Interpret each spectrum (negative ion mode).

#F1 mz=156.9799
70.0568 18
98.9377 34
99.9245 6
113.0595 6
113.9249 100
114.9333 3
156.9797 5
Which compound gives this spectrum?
Reads as inorganic or metal-containing ion. Estimated probability 0.80. Eluted at 2.7 min. Energy setting: 21.5.

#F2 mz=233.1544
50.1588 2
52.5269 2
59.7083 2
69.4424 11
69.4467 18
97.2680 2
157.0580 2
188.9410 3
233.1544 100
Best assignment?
Tentative composition C15H21O2-. May be an in-source fragment. Eluted at 2.7 min. Energy setting: 21.5.

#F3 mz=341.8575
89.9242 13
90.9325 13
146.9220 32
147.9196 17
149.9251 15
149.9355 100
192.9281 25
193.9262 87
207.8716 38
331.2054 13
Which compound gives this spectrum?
Reads as inorganic or metal-containing ion. Estimated probability 0.80. Eluted at 2.7 min. Energy setting: 21.5.

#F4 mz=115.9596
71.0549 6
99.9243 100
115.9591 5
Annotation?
Reads as inorganic or metal-containing ion. A better scan would help confirm this. Estimated probability 0.77. The spectrum may be mixed. Eluted at 2.7 min. Energy setting: 21.5.

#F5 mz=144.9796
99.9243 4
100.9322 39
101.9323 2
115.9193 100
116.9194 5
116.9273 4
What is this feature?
Reads as inorganic or metal-containing ion. Estimated probability 0.80. The spectrum may be mixed. Eluted at 2.7 min. Energy setting: 21.5.

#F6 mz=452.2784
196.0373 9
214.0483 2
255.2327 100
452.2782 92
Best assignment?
Probably LPE 16:0, C21H44NO7P, as [M-H]-. Estimated probability 0.78. Eluted at 2.7 min. Energy setting: 21.5.
Assigned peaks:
  452.2782: C21H43NO7P- (precursor)
  255.2327: C16H31O2-
  196.0373: C5H11NO5P-

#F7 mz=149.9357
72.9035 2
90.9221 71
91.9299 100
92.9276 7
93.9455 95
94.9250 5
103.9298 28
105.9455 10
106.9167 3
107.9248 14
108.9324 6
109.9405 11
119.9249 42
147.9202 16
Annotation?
Reads as inorganic or metal-containing ion. Estimated probability 0.80. Eluted at 2.7 min. Energy setting: 21.5.

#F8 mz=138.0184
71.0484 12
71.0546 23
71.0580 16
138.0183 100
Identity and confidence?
Reads as inorganic or metal-containing ion. A better scan would help confirm this. Estimated probability 0.78. Eluted at 2.7 min. Energy setting: 21.5.

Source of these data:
Organism: Solanum lycopersicum
MS platform: Thermo Q Exactive Plus Orbitrap
Treatment: control (no waterlogging)
Extract: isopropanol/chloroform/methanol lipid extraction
Strain: Moneymaker
Material: roots
Method: C30 reversed phase, negative mode
Sample: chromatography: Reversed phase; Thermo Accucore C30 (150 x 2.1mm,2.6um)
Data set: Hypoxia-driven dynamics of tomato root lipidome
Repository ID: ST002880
